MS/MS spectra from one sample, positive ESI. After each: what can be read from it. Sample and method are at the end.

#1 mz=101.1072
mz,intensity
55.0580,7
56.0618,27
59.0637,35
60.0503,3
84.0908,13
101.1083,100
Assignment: Tentative composition C5H13N2+. A better scan would help confirm this. It comes off at 1.6 min.

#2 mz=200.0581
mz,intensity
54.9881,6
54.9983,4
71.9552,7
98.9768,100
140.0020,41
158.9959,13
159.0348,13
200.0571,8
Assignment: Likely calcium adduct ion: CaC7H14NO3+. It comes off at 2.2 min.

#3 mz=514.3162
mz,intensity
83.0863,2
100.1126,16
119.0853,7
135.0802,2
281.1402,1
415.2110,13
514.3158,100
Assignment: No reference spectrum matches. Tentative formulas, best first: C30H44NO6+ 0.58. Small ions: 119.0853 C9H11+, 100.1126 C6H14N+, 83.0863 C6H11+. It comes off at 0.6 min.

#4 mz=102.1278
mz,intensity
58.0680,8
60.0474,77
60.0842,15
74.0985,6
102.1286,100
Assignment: Tentative composition C6H16N+. It comes off at 2.8 min.

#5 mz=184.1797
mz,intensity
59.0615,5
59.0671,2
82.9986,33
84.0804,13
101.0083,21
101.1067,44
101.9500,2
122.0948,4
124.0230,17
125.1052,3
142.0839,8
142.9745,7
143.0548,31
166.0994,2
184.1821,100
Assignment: Tentative composition C10H22N3+. The call may need more than this one scan. It comes off at 2.4 min.

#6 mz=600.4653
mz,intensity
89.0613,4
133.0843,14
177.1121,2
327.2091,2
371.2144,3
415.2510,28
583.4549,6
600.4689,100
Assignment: Ion formula C30H66NO10+; adduct and structure open. A better scan would help confirm this. It comes off at 1.4 min.

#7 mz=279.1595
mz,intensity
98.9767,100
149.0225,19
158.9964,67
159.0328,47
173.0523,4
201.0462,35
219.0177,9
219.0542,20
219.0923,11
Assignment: Likely calcium adduct ion: CaC10H27N2O4+. It comes off at 0.9 min.

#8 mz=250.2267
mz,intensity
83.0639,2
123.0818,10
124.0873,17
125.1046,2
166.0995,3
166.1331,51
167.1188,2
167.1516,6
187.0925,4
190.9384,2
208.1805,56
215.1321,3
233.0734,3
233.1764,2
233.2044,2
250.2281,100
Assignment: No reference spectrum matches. Tentative formulas, best first: C15H28N3+ 0.23. Neutral losses: C3H6 to 208.1805. It comes off at 1.3 min.

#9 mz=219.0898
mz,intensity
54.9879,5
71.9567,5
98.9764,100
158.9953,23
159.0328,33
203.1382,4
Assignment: Likely metal adduct ion. It comes off at 2.3 min.

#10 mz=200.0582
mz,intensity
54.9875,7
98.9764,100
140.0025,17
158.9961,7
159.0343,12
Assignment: Likely calcium adduct ion: CaC7H14NO3+. It comes off at 1.3 min.

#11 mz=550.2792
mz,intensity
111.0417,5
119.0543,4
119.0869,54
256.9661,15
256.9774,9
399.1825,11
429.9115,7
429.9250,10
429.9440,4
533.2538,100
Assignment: Tentative composition C32H40NO7+. It comes off at 1.4 min.

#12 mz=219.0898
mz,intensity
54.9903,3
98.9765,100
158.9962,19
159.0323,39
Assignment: Likely metal adduct ion. It comes off at 2.2 min.

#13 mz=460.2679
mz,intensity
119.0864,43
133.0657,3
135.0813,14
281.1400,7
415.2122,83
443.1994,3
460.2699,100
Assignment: Tentative composition C26H38NO6+. It comes off at 0.8 min.

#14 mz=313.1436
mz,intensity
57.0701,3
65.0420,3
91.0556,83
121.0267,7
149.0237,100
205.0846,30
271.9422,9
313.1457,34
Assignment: Likely Benzyl butyl phthalate, CCCCOC(=O)c1ccccc1C(=O)OCc1ccccc1 or a close isomer (C19H20O4, [M+H]+). It comes off at 1.7 min.
Chance of each structure for C19H20O4 [M+H]+: Benzyl butyl phthalate, CCCCOC(=O)c1ccccc1C(=O)OCc1ccccc1 0.45; not listed 0.55

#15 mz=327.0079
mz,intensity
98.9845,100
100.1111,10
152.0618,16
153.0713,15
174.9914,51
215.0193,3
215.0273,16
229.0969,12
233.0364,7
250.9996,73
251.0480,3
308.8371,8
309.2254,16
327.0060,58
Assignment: Tentative composition C9H19Cl3O4P+. A better scan would help confirm this. It comes off at 1.8 min.

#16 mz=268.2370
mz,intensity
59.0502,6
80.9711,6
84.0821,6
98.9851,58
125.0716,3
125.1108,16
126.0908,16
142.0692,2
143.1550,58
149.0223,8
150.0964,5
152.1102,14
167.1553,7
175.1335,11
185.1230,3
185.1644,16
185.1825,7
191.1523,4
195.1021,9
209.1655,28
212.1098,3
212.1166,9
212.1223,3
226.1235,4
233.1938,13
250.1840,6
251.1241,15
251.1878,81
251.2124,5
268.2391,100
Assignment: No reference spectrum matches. Formula: undetermined. Small ions: 143.1550 C8H19N2+, 59.0502 C3H7O+. It comes off at 1.3 min.

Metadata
Material: lipid standards
Run type: standard
Method: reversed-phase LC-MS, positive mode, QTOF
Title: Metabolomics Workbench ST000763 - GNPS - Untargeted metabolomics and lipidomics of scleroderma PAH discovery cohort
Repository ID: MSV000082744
